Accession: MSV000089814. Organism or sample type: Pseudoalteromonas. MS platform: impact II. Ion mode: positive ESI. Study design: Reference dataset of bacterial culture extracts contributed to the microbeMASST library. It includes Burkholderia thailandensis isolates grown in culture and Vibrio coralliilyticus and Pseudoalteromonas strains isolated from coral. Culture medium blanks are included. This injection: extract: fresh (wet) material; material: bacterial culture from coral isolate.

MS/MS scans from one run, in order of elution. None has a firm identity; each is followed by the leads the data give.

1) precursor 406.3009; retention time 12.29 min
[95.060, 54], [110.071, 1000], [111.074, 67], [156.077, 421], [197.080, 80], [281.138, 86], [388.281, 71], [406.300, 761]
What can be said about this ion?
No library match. Formula: undetermined. Small ions: 156.077 C6H10N3O2+, 110.071 C5H8N3+, 95.060 C5H7N2+.

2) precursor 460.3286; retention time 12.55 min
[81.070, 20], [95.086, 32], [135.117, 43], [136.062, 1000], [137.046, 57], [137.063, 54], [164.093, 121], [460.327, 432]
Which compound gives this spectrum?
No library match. Formula: undetermined. Small ions: 137.046 C5H5N4O+, 136.062 C5H6N5+.

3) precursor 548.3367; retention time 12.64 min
[74.006, 98] C2H4NS+, [87.055, 139] C3H7N2O+, [95.086, 66] C7H11+, [107.016, 83] C3H7O2S+, [115.021, 92] C5H7OS+, [132.048, 64] C5H10NOS+, [133.032, 297] C5H9O2S+, [133.060, 1000] C4H9N2O3+, [150.058, 176] C5H12NO2S+, [179.037, 275] C6H11O4S+, [217.029, 64], [256.263, 644] C16H34NO+, [257.267, 122], [388.288, 181] C21H42NO3S+ loss of C5H8N2O4, [398.273, 112] C22H40NO3S+ loss of C4H10N2O4, [416.282, 841] C22H42NO4S+ loss of C4H8N2O3, [417.286, 175], [548.335, 90] C26H50N3O7S+ precursor
Best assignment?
Best ion formula, uncertain: C26H50N3O7S+.
